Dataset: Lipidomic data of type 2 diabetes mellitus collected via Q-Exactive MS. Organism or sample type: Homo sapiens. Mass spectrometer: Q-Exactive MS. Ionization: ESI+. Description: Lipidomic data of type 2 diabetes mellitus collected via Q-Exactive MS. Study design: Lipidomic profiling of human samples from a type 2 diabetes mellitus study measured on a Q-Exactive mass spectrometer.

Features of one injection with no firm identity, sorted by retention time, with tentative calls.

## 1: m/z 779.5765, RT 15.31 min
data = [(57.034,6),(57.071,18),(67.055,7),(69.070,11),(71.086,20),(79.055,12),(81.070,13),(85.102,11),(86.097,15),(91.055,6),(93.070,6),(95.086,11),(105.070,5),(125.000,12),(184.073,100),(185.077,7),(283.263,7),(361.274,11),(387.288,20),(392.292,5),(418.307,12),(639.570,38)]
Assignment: Probably PE O-40:6, C45H80NO7P, as [M+H]+. What was isolated is the M+1 isotope of that ion.

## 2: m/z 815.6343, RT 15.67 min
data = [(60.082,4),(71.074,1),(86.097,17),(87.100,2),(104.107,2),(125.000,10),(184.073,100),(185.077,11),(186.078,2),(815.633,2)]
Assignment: Probably PC 38:2, C46H88NO8P, as [M+H]+. What was isolated is the M+1 isotope of that ion.

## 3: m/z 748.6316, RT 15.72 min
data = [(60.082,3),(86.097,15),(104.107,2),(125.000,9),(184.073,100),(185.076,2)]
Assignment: By mass alone: 86.097 C5H12N+. Candidate ion formulas, none certain: C41H87N3O6P+ (score 0.11, explains 85%).

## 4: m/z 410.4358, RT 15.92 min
data = [(57.009,1),(57.071,5,"C4H9+"),(58.066,7,"C3H8N+"),(69.070,3,"C5H9+"),(71.086,3,"C5H11+"),(78.986,1),(83.086,1,"C6H11+"),(85.102,2,"C6H13+"),(86.060,2,"C4H8NO+"),(155.010,2),(202.029,1),(227.058,1),(282.315,9),(283.322,1),(296.329,5),(410.435,100,"precursor")]
Assignment: The ion is C27H56NO+.

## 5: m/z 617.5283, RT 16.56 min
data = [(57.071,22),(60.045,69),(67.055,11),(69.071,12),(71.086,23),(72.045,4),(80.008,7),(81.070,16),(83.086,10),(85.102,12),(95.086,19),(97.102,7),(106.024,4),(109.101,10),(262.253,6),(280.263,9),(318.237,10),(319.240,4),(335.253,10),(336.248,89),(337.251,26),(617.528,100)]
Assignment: By mass alone: 109.101 C8H13+, 97.102 C7H13+, 95.086 C7H11+, 85.102 C6H13+, 83.086 C6H11+, 81.070 C6H9+, 71.086 C5H11+, 69.071 C5H9+, 67.055 C5H7+.

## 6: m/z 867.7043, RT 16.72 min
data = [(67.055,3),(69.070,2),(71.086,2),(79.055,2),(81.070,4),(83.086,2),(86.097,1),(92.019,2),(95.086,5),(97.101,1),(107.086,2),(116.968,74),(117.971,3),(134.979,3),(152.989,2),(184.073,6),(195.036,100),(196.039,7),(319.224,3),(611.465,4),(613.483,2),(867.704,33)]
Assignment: The ion is C53H96NaO7+. This ion alone may not settle the call. Some main peaks are unassigned, so the spectrum may be mixed.

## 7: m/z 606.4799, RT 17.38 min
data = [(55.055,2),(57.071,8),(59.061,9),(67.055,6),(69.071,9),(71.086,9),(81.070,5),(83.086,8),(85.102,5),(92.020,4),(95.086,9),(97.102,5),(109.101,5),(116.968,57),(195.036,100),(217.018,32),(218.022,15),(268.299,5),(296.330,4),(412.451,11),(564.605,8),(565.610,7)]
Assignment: By mass alone: 95.086 C7H11+, 83.086 C6H11+, 81.070 C6H9+, 71.086 C5H11+, 69.071 C5H9+, 67.055 C5H7+.

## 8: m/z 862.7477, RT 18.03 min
data = [(60.082,31),(67.055,19,"C5H7+"),(69.071,16,"C5H9+"),(71.086,28,"C5H11+"),(81.070,33,"C6H9+"),(83.086,20,"C6H11+"),(85.065,21,"C5H9O+"),(85.102,18,"C6H13+"),(92.024,6),(95.086,37,"C7H11+"),(97.101,11,"C7H13+"),(100.112,20),(109.101,19,"C8H13+"),(116.968,30),(123.117,9,"C9H15+"),(195.036,46),(239.237,10),(551.503,100,"C35H67O4+"),(552.509,15),(575.503,19,"C37H67O4+"),(577.516,6),(589.484,7,"C37H65O5+")]
Assignment: Best ion formula, uncertain: C53H100NO7+.
